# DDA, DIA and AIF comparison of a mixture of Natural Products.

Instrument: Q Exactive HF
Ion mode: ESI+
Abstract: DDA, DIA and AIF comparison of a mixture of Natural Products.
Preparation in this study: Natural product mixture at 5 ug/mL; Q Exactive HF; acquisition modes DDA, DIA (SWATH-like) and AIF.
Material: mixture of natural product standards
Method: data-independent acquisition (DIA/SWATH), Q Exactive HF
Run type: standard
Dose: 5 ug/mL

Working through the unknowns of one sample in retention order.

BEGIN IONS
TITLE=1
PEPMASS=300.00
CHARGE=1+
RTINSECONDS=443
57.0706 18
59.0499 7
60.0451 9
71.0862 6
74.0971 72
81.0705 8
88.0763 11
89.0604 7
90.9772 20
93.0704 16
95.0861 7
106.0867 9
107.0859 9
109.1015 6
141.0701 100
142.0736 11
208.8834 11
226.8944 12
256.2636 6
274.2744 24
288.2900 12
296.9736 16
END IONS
By mass alone: 95.0861 C7H11+, 93.0704 C7H9+, 89.0604 C4H9O2+, 88.0763 C4H10NO+, 81.0705 C6H9+, 74.0971 C4H12N+, 71.0862 C5H11+. No formula scored well. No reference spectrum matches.

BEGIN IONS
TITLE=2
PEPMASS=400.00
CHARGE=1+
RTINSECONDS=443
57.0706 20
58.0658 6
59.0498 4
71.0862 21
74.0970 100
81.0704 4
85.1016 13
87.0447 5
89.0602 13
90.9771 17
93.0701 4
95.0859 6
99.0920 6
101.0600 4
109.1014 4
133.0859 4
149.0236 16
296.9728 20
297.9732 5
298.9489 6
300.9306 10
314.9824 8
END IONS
By mass alone: 99.0920 C5H11N2+, 95.0859 C7H11+, 89.0602 C4H9O2+, 85.1016 C6H13+, 74.0970 C4H12N+, 71.0862 C5H11+, 58.0658 C3H8N+. No formula scored well. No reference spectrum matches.

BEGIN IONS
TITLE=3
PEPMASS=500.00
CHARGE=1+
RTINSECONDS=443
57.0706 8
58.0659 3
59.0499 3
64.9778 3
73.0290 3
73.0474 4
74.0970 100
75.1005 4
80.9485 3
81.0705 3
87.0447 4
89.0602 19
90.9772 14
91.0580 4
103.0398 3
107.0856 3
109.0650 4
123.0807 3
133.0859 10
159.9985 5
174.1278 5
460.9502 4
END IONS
By mass alone: 174.1278 C12H16N+, 133.0859 C6H13O3+, 89.0602 C4H9O2+, 74.0970 C4H12N+. No formula scored well. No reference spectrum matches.

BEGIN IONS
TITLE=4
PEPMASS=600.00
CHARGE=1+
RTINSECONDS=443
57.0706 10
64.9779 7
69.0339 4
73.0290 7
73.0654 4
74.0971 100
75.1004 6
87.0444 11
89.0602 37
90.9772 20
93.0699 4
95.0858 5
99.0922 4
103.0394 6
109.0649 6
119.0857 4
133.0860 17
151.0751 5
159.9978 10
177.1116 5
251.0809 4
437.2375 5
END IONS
By mass alone: 133.0860 C6H13O3+, 109.0649 C7H9O+, 103.0394 C4H7O3+, 89.0602 C4H9O2+, 87.0444 C4H7O2+, 74.0971 C4H12N+, 73.0290 C3H5O2+. No formula scored well. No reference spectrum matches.

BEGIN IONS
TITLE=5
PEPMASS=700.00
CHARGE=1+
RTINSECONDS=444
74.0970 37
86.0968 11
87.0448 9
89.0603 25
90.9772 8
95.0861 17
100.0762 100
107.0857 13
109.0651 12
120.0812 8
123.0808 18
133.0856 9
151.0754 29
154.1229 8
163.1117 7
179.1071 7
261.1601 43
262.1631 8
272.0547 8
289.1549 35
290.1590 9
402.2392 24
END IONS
By mass alone: 163.1117 C11H15O+, 154.1229 C9H16NO+, 123.0808 C8H11O+, 120.0812 C8H10N+, 109.0651 C7H9O+, 107.0857 C8H11+, 100.0762 C5H10NO+, 95.0861 C7H11+, 89.0603 C4H9O2+, 86.0968 C5H12N+, 74.0970 C4H12N+. No formula scored well. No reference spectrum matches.

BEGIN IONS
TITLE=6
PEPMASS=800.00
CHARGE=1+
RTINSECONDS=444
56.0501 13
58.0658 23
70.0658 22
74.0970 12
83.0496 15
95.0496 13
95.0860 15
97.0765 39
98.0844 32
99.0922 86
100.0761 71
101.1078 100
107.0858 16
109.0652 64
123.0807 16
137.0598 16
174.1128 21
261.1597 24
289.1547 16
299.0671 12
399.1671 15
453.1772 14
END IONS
By mass alone: 174.1128 C8H16NO3+, 123.0807 C8H11O+, 109.0652 C7H9O+, 107.0858 C8H11+, 101.1078 C5H13N2+, 100.0761 C5H10NO+, 99.0922 C5H11N2+, 97.0765 C5H9N2+, 95.0860 C7H11+, 95.0496 C6H7O+, 83.0496 C5H7O+, 74.0970 C4H12N+, 56.0501 C3H6N+. No formula scored well. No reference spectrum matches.

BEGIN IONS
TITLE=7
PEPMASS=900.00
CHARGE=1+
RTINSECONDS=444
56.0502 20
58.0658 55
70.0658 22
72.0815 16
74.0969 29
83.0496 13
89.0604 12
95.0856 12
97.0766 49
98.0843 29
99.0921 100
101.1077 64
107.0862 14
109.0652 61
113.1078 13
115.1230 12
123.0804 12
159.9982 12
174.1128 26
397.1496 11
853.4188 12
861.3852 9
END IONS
By mass alone: 174.1128 C8H16NO3+, 123.0804 C8H11O+, 115.1230 C6H15N2+, 113.1078 C6H13N2+, 109.0652 C7H9O+, 107.0862 C8H11+, 101.1077 C5H13N2+, 99.0921 C5H11N2+, 97.0766 C5H9N2+, 95.0856 C7H11+, 83.0496 C5H7O+, 74.0969 C4H12N+, 72.0815 C4H10N+. No formula scored well. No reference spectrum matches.

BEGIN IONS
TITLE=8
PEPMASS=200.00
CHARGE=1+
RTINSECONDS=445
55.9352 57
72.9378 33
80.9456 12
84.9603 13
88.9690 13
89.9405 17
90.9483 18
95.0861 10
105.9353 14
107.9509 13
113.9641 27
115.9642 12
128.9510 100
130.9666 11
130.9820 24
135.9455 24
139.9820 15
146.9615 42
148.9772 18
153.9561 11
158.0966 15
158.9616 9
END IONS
Likely inorganic or metal-containing ion. (p = 0.80)

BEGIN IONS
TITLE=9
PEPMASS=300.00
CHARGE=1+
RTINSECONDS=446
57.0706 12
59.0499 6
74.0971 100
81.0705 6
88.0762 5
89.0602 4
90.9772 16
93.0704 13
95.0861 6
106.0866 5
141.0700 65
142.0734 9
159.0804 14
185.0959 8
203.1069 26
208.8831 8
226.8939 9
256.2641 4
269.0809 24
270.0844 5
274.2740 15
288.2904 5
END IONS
By mass alone: 95.0861 C7H11+, 93.0704 C7H9+, 88.0762 C4H10NO+, 81.0705 C6H9+, 74.0971 C4H12N+. No formula scored well. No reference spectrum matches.

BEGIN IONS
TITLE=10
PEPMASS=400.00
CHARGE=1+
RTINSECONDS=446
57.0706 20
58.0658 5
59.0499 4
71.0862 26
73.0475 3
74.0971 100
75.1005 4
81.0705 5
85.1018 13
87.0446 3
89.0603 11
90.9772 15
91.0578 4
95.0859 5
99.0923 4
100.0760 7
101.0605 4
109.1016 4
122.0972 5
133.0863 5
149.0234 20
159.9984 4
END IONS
By mass alone: 133.0863 C6H13O3+, 100.0760 C5H10NO+, 95.0859 C7H11+, 89.0603 C4H9O2+, 85.1018 C6H13+, 74.0971 C4H12N+, 71.0862 C5H11+. No formula scored well. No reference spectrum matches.

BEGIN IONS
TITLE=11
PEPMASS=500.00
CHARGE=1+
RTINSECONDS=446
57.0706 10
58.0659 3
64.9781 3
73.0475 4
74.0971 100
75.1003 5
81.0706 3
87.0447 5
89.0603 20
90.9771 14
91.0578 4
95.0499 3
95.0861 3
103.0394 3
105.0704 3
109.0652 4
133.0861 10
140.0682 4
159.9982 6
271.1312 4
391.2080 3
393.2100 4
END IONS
By mass alone: 133.0861 C6H13O3+, 89.0603 C4H9O2+, 87.0447 C4H7O2+, 74.0971 C4H12N+. No formula scored well. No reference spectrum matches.

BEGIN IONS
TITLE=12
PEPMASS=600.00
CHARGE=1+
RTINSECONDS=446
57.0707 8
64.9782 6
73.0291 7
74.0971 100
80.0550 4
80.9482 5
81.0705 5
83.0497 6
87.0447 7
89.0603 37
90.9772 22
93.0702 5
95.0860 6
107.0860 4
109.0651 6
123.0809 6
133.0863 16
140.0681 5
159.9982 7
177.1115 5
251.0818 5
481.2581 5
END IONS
By mass alone: 133.0863 C6H13O3+, 123.0809 C8H11O+, 109.0651 C7H9O+, 95.0860 C7H11+, 89.0603 C4H9O2+, 87.0447 C4H7O2+, 83.0497 C5H7O+, 74.0971 C4H12N+, 73.0291 C3H5O2+. No formula scored well. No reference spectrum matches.

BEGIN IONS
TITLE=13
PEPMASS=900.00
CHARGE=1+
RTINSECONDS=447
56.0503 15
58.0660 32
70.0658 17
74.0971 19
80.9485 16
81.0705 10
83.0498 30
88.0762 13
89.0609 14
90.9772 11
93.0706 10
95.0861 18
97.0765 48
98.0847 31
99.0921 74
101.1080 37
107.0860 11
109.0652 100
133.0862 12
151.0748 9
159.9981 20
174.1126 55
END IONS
By mass alone: 174.1126 C8H16NO3+, 133.0862 C6H13O3+, 109.0652 C7H9O+, 107.0860 C8H11+, 101.1080 C5H13N2+, 99.0921 C5H11N2+, 97.0765 C5H9N2+, 95.0861 C7H11+, 88.0762 C4H10NO+, 83.0498 C5H7O+, 81.0705 C6H9+, 74.0971 C4H12N+. No formula scored well. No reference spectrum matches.

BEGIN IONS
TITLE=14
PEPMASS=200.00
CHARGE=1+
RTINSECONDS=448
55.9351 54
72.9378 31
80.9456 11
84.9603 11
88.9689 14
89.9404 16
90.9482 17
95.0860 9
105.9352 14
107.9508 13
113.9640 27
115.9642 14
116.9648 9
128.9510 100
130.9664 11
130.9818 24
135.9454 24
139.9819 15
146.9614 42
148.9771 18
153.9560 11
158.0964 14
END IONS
Likely inorganic or metal-containing ion. (p = 0.80)

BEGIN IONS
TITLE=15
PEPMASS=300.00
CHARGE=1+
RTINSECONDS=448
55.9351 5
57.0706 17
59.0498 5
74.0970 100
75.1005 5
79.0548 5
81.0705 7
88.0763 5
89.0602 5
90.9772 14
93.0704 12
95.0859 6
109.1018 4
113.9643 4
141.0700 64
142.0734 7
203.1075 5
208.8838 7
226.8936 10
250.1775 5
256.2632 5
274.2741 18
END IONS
By mass alone: 95.0859 C7H11+, 93.0704 C7H9+, 89.0602 C4H9O2+, 88.0763 C4H10NO+, 81.0705 C6H9+, 74.0970 C4H12N+. No formula scored well. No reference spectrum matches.

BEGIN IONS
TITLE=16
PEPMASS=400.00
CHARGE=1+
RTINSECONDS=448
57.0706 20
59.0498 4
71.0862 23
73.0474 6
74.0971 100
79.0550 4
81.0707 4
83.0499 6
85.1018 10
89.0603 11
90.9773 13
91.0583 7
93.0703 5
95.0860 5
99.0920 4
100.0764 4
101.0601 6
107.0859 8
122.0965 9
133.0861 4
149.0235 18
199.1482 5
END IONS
By mass alone: 122.0965 C8H12N+, 107.0859 C8H11+, 101.0601 C5H9O2+, 89.0603 C4H9O2+, 85.1018 C6H13+, 74.0971 C4H12N+, 71.0862 C5H11+. No formula scored well. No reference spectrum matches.

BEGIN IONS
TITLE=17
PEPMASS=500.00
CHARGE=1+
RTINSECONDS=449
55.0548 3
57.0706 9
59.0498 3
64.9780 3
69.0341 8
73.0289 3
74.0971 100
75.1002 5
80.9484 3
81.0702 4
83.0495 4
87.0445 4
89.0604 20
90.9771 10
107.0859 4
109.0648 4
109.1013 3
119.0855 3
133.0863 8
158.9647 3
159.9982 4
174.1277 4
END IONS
By mass alone: 133.0863 C6H13O3+, 89.0604 C4H9O2+, 74.0971 C4H12N+, 69.0341 C4H5O+. No formula scored well. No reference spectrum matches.

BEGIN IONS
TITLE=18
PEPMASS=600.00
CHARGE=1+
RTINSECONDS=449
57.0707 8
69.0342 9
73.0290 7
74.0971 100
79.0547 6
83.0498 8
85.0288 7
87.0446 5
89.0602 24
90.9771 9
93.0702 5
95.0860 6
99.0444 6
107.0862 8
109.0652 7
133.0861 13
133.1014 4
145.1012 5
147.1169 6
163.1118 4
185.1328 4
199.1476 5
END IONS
By mass alone: 147.1169 C11H15+, 133.0861 C6H13O3+, 109.0652 C7H9O+, 107.0862 C8H11+, 99.0444 C5H7O2+, 95.0860 C7H11+, 93.0702 C7H9+, 89.0602 C4H9O2+, 87.0446 C4H7O2+, 85.0288 C4H5O2+, 83.0498 C5H7O+, 79.0547 C6H7+, 74.0971 C4H12N+, 73.0290 C3H5O2+. No formula scored well. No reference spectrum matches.

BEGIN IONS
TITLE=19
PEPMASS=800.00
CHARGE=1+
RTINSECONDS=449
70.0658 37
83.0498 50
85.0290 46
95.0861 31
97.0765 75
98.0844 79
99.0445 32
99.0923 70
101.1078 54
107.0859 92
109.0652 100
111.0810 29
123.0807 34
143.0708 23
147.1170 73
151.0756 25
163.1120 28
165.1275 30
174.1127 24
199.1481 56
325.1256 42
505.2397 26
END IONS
By mass alone: 174.1127 C8H16NO3+, 165.1275 C11H17O+, 163.1120 C11H15O+, 147.1170 C11H15+, 143.0708 C7H11O3+, 123.0807 C8H11O+, 111.0810 C7H11O+, 109.0652 C7H9O+, 107.0859 C8H11+, 101.1078 C5H13N2+, 99.0923 C5H11N2+, 99.0445 C5H7O2+, 97.0765 C5H9N2+, 95.0861 C7H11+, 85.0290 C4H5O2+, 83.0498 C5H7O+. No formula scored well. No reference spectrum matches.

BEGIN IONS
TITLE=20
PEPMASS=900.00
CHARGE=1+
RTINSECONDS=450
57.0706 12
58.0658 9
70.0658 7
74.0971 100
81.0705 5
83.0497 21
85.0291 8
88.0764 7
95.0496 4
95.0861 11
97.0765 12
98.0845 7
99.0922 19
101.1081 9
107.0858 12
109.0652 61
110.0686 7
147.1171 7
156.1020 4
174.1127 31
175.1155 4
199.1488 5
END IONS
By mass alone: 174.1127 C8H16NO3+, 147.1171 C11H15+, 109.0652 C7H9O+, 107.0858 C8H11+, 99.0922 C5H11N2+, 97.0765 C5H9N2+, 95.0861 C7H11+, 88.0764 C4H10NO+, 83.0497 C5H7O+, 81.0705 C6H9+, 74.0971 C4H12N+. No formula scored well. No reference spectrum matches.

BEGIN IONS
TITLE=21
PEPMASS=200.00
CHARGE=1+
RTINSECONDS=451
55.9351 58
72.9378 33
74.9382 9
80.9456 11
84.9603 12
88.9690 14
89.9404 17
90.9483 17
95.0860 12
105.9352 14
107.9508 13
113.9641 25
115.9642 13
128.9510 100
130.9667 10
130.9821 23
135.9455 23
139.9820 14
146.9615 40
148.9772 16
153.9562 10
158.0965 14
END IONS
Likely inorganic or metal-containing ion. (p = 0.80)

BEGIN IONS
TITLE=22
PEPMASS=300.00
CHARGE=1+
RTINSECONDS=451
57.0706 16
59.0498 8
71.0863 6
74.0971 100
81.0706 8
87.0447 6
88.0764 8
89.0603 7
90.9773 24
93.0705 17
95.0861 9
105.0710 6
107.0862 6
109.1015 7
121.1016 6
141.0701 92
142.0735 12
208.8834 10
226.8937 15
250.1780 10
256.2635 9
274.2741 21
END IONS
By mass alone: 95.0861 C7H11+, 93.0705 C7H9+, 89.0603 C4H9O2+, 88.0764 C4H10NO+, 87.0447 C4H7O2+, 74.0971 C4H12N+. No formula scored well. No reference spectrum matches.
